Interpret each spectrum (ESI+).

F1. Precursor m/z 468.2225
• 313.143 665
• 327.159 549 (C20H23O4+)
• 341.139 503 (C20H21O5+)
• 355.154 623 (C21H23O5+)
• 373.164 775 (C21H25O6+ (loss of C2H9NO3))
• 401.156 841
• 415.169 505
• 419.165 538
• 433.181 1000
• 451.196 655 (C23H31O9+ (loss of NH3))
Annotation: C23H34NO9+; most likely C23H30O9 as [M+NH4]+. No structure assigned. tR 457 s.

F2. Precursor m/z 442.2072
• 287.128 782
• 315.122 792 (C18H19O5+)
• 329.174 655 (C20H25O4+)
• 333.133 660 (C18H21O6+)
• 347.149 974 (C19H23O6+ (loss of C2H9NO3))
• 365.159 748 (C19H25O7+ (loss of C2H7NO2))
• 375.139 772
• 375.185 752
• 393.150 1000
• 407.163 993
Annotation: C21H32NO9+; most likely C21H28O9 as [M+NH4]+. No structure assigned. tR 459 s.

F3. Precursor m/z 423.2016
• 211.112 715 (C15H15O+)
• 225.128 723 (C16H17O+)
• 267.137 713
• 285.148 845 (C18H21O3+)
• 313.143 853 (C19H21O4+)
• 327.159 839 (C20H23O4+ (loss of C2H8O4))
• 331.153 895 (C19H23O5+ (loss of C3H8O3))
• 345.170 1000 (C20H25O5+ (loss of C2H6O3))
• 405.192 783 (C22H29O7+ (loss of H2O))
• 423.205 787 (C22H31O8+ precursor)
Annotation: C22H31O8+; most likely C22H30O8 as [M+H]+. No structure assigned. tR 467 s.

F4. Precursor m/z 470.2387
• 279.122 736 (C15H19O5+)
• 297.148 659
• 325.142 690 (C20H21O4+)
• 343.154 771 (C20H23O5+)
• 357.170 768 (C21H25O5+)
• 361.166 587 (C20H25O6+)
• 375.181 755 (C21H27O6+ (loss of C2H9NO3))
• 403.177 959 (C22H27O7+ (loss of CH9NO2))
• 421.192 1000
• 435.207 787
Annotation: Ion formula C23H36NO9+; adduct and structure open. tR 467 s.

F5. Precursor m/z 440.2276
• 285.148 438
• 313.143 436 (C19H21O4+)
• 327.159 567 (C20H23O4+)
• 345.169 615 (C20H25O5+ (loss of C2H9NO3))
• 349.092 1000
• 359.185 375 (C21H27O5+ (loss of CH7NO3))
• 373.165 633 (C21H25O6+ (loss of CH9NO2))
• 391.178 607
• 405.192 799 (C22H29O7+ (loss of H2O + NH3))
• 423.209 435
Annotation: C22H34NO8+; most likely C22H30O8 as [M+NH4]+. No structure assigned. tR 468 s.

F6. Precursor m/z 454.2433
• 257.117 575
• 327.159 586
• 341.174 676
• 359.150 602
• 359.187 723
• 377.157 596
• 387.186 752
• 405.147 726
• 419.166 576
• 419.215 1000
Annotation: Ion formula C23H36NO8+; adduct and structure open. tR 469 s.

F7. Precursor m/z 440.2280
• 285.148 564
• 313.143 522 (C19H21O4+)
• 327.159 620 (C20H23O4+)
• 331.154 596 (C19H23O5+)
• 345.170 872 (C20H25O5+ (loss of C2H9NO3))
• 359.186 501 (C21H27O5+ (loss of CH7NO3))
• 373.164 792 (C21H25O6+ (loss of CH9NO2))
• 391.178 1000
• 405.191 860 (C22H29O7+ (loss of H2O + NH3))
• 423.209 488
Annotation: C22H34NO8+; most likely C22H30O8 as [M+NH4]+. No structure assigned. tR 474 s.

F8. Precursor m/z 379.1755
• 199.111 408 (C14H15O+)
• 241.123 428 (C16H17O2+)
• 259.133 424 (C16H19O3+)
• 269.119 392
• 287.128 462 (C17H19O4+ (loss of C3H8O3))
• 301.143 599 (C18H21O4+ (loss of C2H6O3))
• 319.154 378 (C18H23O5+ (loss of C2H4O2))
• 329.138 357 (C19H21O5+ (loss of CH6O2))
• 347.149 478 (C19H23O6+ (loss of CH4O))
• 379.173 1000 (C20H27O7+ precursor)
Annotation: C20H27O7+; most likely C20H26O7 as [M+H]+. No structure assigned. tR 477 s.

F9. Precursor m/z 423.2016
• 225.128 762 (C16H17O+)
• 257.117 669 (C16H17O3+)
• 267.138 683
• 285.149 726 (C18H21O3+)
• 299.127 751
• 313.143 903 (C19H21O4+)
• 327.159 704 (C20H23O4+ (loss of C2H8O4))
• 345.170 1000 (C20H25O5+ (loss of C2H6O3))
• 373.165 799 (C21H25O6+ (loss of CH6O2))
• 423.205 760 (C22H31O8+ precursor)
Annotation: C22H31O8+; most likely C22H30O8 as [M+H]+. No structure assigned. tR 479 s.

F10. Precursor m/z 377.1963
• 225.128 512 (C16H17O+)
• 239.143 530 (C17H19O+)
• 257.153 471 (C17H21O2+)
• 271.133 458 (C17H19O3+)
• 285.148 533 (C18H21O3+ (loss of C3H8O3))
• 299.164 700 (C19H23O3+ (loss of C2H6O3))
• 327.159 533 (C20H23O4+ (loss of CH6O2))
• 345.170 643 (C20H25O5+ (loss of CH4O))
• 359.185 824 (C21H27O5+ (loss of H2O))
• 377.197 1000 (C21H29O6+ precursor)
Annotation: C21H29O6+; most likely C21H28O6 as [M+H]+. No structure assigned. tR 479 s.

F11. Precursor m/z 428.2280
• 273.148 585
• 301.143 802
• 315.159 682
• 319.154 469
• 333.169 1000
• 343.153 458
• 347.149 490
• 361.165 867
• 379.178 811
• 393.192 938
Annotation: Likely calcium adduct ion: CaC18H39NO6Na+. tR 487 s.

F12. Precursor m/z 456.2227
• 269.116 746
• 301.143 697
• 329.138 881 (C19H21O5+)
• 343.154 778 (C20H23O5+)
• 347.149 701 (C19H23O6+)
• 361.165 895 (C20H25O6+ (loss of C2H9NO3))
• 379.176 673 (C20H27O7+ (loss of C2H7NO2))
• 389.155 1000
• 407.167 932
• 421.180 966
Annotation: C22H34NO9+; most likely C22H30O9 as [M+NH4]+. No structure assigned. tR 488 s.

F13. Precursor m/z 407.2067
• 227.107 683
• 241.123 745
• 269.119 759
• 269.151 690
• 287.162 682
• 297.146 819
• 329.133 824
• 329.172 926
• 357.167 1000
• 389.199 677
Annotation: Ion formula C22H31O7+; adduct and structure open. This scan alone may not settle the call. tR 488 s.

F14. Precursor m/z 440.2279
• 285.148 508
• 299.163 427 (C19H23O3+)
• 313.142 512 (C19H21O4+)
• 327.159 530 (C20H23O4+)
• 331.154 533 (C19H23O5+)
• 345.170 710 (C20H25O5+ (loss of C2H9NO3))
• 373.165 809 (C21H25O6+ (loss of CH9NO2))
• 391.178 1000
• 405.191 819 (C22H29O7+ (loss of H2O + NH3))
• 423.208 445
Annotation: Ion formula C22H34NO8+; adduct and structure open. tR 492 s.

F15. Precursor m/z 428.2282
• 255.138 578
• 273.148 660
• 301.143 849 (C18H21O4+)
• 315.158 876 (C19H23O4+)
• 319.154 664 (C18H23O5+)
• 333.169 836 (C19H25O5+ (loss of C2H9NO3))
• 343.154 528 (C20H23O5+ (loss of CH11NO3))
• 361.165 990 (C20H25O6+ (loss of CH9NO2))
• 379.177 1000
• 393.193 747 (C21H29O7+ (loss of H2O + NH3))
Annotation: C21H34NO8+; most likely C21H30O8 as [M+NH4]+. No structure assigned. tR 500 s.

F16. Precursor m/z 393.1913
• 241.123 498 (C16H17O2+)
• 255.137 623 (C17H19O2+)
• 283.133 580 (C18H19O3+)
• 301.143 564 (C18H21O4+ (loss of C3H8O3))
• 315.158 653 (C19H23O4+ (loss of C2H6O3))
• 319.117 872 (C17H19O6+ (loss of C4H10O))
• 333.170 608 (C19H25O5+ (loss of C2H4O2))
• 343.154 511 (C20H23O5+ (loss of CH6O2))
• 361.165 631 (C20H25O6+ (loss of CH4O))
• 393.193 1000 (C21H29O7+ precursor)
Annotation: C21H29O7+; most likely C21H28O7 as [M+H]+. No structure assigned. tR 508 s.

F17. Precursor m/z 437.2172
• 109.065 760 (C7H9O+)
• 157.101 790 (C12H13+)
• 211.112 875 (C15H15O+)
• 225.128 755 (C16H17O+)
• 267.138 809
• 271.132 826 (C17H19O3+)
• 327.159 908 (C20H23O4+)
• 341.175 987 (C21H25O4+ (loss of C2H8O4))
• 359.186 888 (C21H27O5+ (loss of C2H6O3))
• 387.180 1000 (C22H27O6+ (loss of CH6O2))
Annotation: C23H33O8+; most likely C23H32O8 as [M+H]+. No structure assigned. tR 508 s.

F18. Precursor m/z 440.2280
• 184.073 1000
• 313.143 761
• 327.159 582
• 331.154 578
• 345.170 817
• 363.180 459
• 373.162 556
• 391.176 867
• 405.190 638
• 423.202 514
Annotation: Losses from the precursor: NH3 to 423.202, H2O + NH3 to 405.190. Formula: undetermined. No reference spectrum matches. tR 512 s.

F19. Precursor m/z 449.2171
• 107.086 720 (C8H11+)
• 135.080 886 (C9H11O+)
• 159.080 665 (C11H11O+)
• 173.096 789 (C12H13O+)
• 227.107 632 (C15H15O2+)
• 269.153 756 (C18H21O2+)
• 311.164 652 (C20H23O3+)
• 371.189 1000
• 417.190 711 (C23H29O7+ (loss of CH4O))
• 431.205 663 (C24H31O7+ (loss of H2O))
Annotation: Best ion formula, uncertain: C24H33O8+. tR 516 s.

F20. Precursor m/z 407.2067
• 114.091 1000
• 171.117 371 (C13H15+)
• 269.153 461 (C18H21O2+)
• 297.148 356 (C19H21O3+)
• 311.164 395 (C20H23O3+ (loss of C2H8O4))
• 315.159 390 (C19H23O4+ (loss of C3H8O3))
• 329.174 488 (C20H25O4+ (loss of C2H6O3))
• 357.170 523 (C21H25O5+ (loss of CH6O2))
• 389.196 369 (C22H29O6+ (loss of H2O))
• 407.205 842 (C22H31O7+ precursor)
Annotation: C22H31O7+; most likely C22H30O7 as [M+H]+. No structure assigned. tR 519 s.

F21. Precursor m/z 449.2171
• 107.086 482 (C8H11+)
• 119.085 433 (C9H11+)
• 133.101 415 (C10H13+)
• 145.101 520 (C11H13+)
• 173.096 415 (C12H13O+)
• 235.096 1000 (C13H15O4+)
• 279.137 432
• 311.163 411 (C20H23O3+)
• 339.159 449 (C21H23O4+)
• 371.184 410 (C22H27O5+ (loss of C2H6O3))
Annotation: Best ion formula, uncertain: C24H33O8+. tR 523 s.

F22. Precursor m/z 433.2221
• 105.070 796 (C8H9+)
• 123.080 834 (C8H11O+)
• 157.101 768 (C12H13+)
• 281.154 873 (C19H21O2+)
• 295.169 835 (C20H23O2+)
• 323.162 856 (C21H23O3+)
• 355.191 869 (C22H27O4+ (loss of C2H6O3))
• 401.157 984
• 401.198 853 (C23H29O6+ (loss of CH4O))
• 415.211 1000 (C24H31O6+ (loss of H2O))
Annotation: C24H33O7+; most likely C24H32O7 as [M+H]+. No structure assigned. tR 527 s.
Candidates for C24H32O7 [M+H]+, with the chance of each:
- 0.26 Chrolactomycin, C=C1C(=O)C2(OC)C(=O)OC34CC(C)C(C(=O)O)=CC3CCCC(C)CC(C)C1OC24
- 0.03 COC(=O)CC1C2(C)C3=C(C)CCC3OC2C(O)C2C(C)(C(=O)OC)C=CC(=O)C21C (in silico)
- 0.71 something else

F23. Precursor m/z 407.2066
• 81.070 177 (C6H9+)
• 157.101 187 (C12H13+)
• 255.138 197 (C17H19O2+)
• 264.268 1000
• 269.153 193 (C18H21O2+)
• 297.148 233 (C19H21O3+)
• 315.158 212 (C19H23O4+ (loss of C3H8O3))
• 329.175 237 (C20H25O4+ (loss of C2H6O3))
• 375.180 183 (C21H27O6+ (loss of CH4O))
• 407.205 341 (C22H31O7+ precursor)
Annotation: C22H31O7+; most likely C22H30O7 as [M+H]+. No structure assigned. tR 537 s.

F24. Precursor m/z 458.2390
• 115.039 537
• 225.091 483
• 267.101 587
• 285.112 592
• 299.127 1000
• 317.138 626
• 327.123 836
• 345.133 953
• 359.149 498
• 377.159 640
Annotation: Likely calcium adduct ion: CaC17H39N4O6Na+. tR 539 s.

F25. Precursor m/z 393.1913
• 213.128 508 (C15H17O+)
• 241.122 427 (C16H17O2+)
• 255.138 481 (C17H19O2+)
• 287.128 654 (C17H19O4+)
• 287.163 750 (C18H23O3+)
• 301.143 465 (C18H21O4+ (loss of C3H8O3))
• 315.158 466 (C19H23O4+ (loss of C2H6O3))
• 343.153 452 (C20H23O5+ (loss of CH6O2))
• 347.184 551 (C20H27O5+ (loss of CH2O2))
• 393.191 1000 (C21H29O7+ precursor)
Annotation: C21H29O7+; most likely C21H28O7 as [M+H]+. No structure assigned. tR 545 s.

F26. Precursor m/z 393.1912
• 241.123 350 (C16H17O2+)
• 255.138 484 (C17H19O2+)
• 269.153 355 (C18H21O2+)
• 283.133 351 (C18H19O3+)
• 301.143 424 (C18H21O4+ (loss of C3H8O3))
• 315.158 351 (C19H23O4+ (loss of C2H6O3))
• 333.169 344 (C19H25O5+ (loss of C2H4O2))
• 343.191 330
• 361.165 405 (C20H25O6+ (loss of CH4O))
• 393.189 1000 (C21H29O7+ precursor)
Annotation: C21H29O7+; most likely C21H28O7 as [M+H]+. No structure assigned. tR 554 s.

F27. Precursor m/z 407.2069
• 199.112 225 (C14H15O+)
• 205.084 1000
• 241.122 249 (C16H17O2+)
• 255.138 273 (C17H19O2+)
• 269.155 267 (C18H21O2+)
• 315.159 298 (C19H23O4+ (loss of C3H8O3))
• 329.175 322 (C20H25O4+ (loss of C2H6O3))
• 347.185 242 (C20H27O5+ (loss of C2H4O2))
• 375.181 322 (C21H27O6+ (loss of CH4O))
• 407.208 439 (C22H31O7+ precursor)
Annotation: C22H31O7+; most likely C22H30O7 as [M+H]+. No structure assigned. tR 557 s.

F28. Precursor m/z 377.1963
• 116.071 480
• 225.128 535 (C16H17O+)
• 267.137 481 (C18H19O2+)
• 285.148 588 (C18H21O3+ (loss of C3H8O3))
• 299.163 773 (C19H23O3+ (loss of C2H6O3))
• 317.175 565 (C19H25O4+ (loss of C2H4O2))
• 327.159 507 (C20H23O4+ (loss of CH6O2))
• 345.169 899 (C20H25O5+ (loss of CH4O))
• 359.185 505 (C21H27O5+ (loss of H2O))
• 377.195 1000 (C21H29O6+ precursor)
Annotation: C21H29O6+; most likely C21H28O6 as [M+H]+. No structure assigned. tR 563 s.

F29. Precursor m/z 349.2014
• 229.122 749 (C15H17O2+)
• 243.139 544 (C16H19O2+)
• 257.154 593 (C17H21O2+ (loss of C3H8O3))
• 271.133 552 (C17H19O3+ (loss of C3H10O2))
• 271.169 888 (C18H23O2+ (loss of C2H6O3))
• 299.164 572 (C19H23O3+ (loss of CH6O2))
• 317.138 555
• 317.175 716 (C19H25O4+ (loss of CH4O))
• 331.190 637 (C20H27O4+ (loss of H2O))
• 349.201 1000 (C20H29O5+ precursor)
Annotation: C20H29O5+; most likely C20H28O5 as [M+H]+. No structure assigned. tR 567 s.

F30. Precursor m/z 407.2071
• 107.085 344 (C8H11+)
• 109.065 328 (C7H9O+)
• 119.086 360 (C9H11+)
• 133.101 327 (C10H13+)
• 213.128 365 (C15H17O+)
• 269.153 391 (C18H21O2+)
• 297.148 427 (C19H21O3+)
• 315.158 433 (C19H23O4+ (loss of C3H8O3))
• 329.174 450 (C20H25O4+ (loss of C2H6O3))
• 407.207 1000 (C22H31O7+ precursor)
Annotation: C22H31O7+; most likely C22H30O7 as [M+H]+. No structure assigned. tR 578 s.
Candidates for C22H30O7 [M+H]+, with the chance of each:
- 0.12 COC1=C(OC)C(=O)C2(C)C(C1)CC1OC(=O)CC3C(C)C(OC)C(=O)C2C13C (in silico)
- 0.88 something else

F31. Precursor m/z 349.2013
• 147.080 439 (C10H11O+)
• 149.096 557 (C10H13O+)
• 175.075 508 (C11H11O2+)
• 189.091 269 (C12H13O2+)
• 190.099 1000 (C12H14O2+•)
• 222.125 312 (C13H18O3+•)
• 230.030 126
• 317.003 281
• 317.175 105 (C19H25O4+ (loss of CH4O))
• 349.201 143 (C20H29O5+ precursor)
Annotation: C20H29O5+; most likely C20H28O5 as [M+H]+. No structure assigned. tR 586 s.

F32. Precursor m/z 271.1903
• 95.086 306 (C7H11+)
• 109.101 294 (C8H13+)
• 119.085 299 (C9H11+)
• 133.101 335 (C10H13+)
• 171.117 315 (C13H15+)
• 175.148 763 (C13H19+ (loss of C2H8O4))
• 193.159 443 (C13H21O+ (loss of C2H6O3))
• 221.154 574 (C14H21O2+ (loss of CH6O2))
• 229.159 820
• 257.175 1000 (C14H25O4+ (loss of CH2))
Annotation: A weak lead: FA 14:2;O2 methyl ester, C15H26O4, [M+H]+. tR 599 s.

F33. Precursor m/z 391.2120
• 95.086 240 (C7H11+)
• 107.086 271 (C8H11+)
• 119.085 247 (C9H11+)
• 133.101 283 (C10H13+)
• 149.023 1000 (C8H5O3+)
• 208.106 255
• 299.164 254 (C19H23O3+ (loss of C3H8O3))
• 313.179 248 (C20H25O3+ (loss of C2H6O3))
• 359.185 351 (C21H27O5+ (loss of CH4O))
• 391.213 768 (C22H31O6+ precursor)
Annotation: C22H31O6+; most likely C22H30O6 as [M+H]+. No structure assigned. tR 601 s.
Candidates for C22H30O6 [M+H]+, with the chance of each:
- 0.36 Neoquassin, COC1=CC(C)C2CC3OC(O)CC4C(C)=C(OC)C(=O)C(C2(C)C1=O)C34C
- 0.04 COC1=CCC2CC3OC(OC)CC4C(C)=C(OC)C(=O)C(C2(C)C1=O)C34C
- 0.03 Picrasin D, COC1=CC(C)C2CC3OC(=O)CC4C(C)C5OCOC5C(C2(C)C1=O)C34C
- 0.57 something else

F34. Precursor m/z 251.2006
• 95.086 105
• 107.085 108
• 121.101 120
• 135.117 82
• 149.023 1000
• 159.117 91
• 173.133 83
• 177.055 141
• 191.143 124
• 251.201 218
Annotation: Ion formula C16H27O2+; adduct and structure open. This scan alone may not settle the call. tR 603 s.

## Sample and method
Source given for the study: environmental samples
Instrument: Q Exactive
Preparation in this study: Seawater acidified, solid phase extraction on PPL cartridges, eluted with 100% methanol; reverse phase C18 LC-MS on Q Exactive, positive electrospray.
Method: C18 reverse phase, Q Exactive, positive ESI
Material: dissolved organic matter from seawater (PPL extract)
Extract: solid phase extraction (PPL), methanol
Study: Lab ETNP 2017 and 2018
Tags: DOM, marine metabolomes
Repository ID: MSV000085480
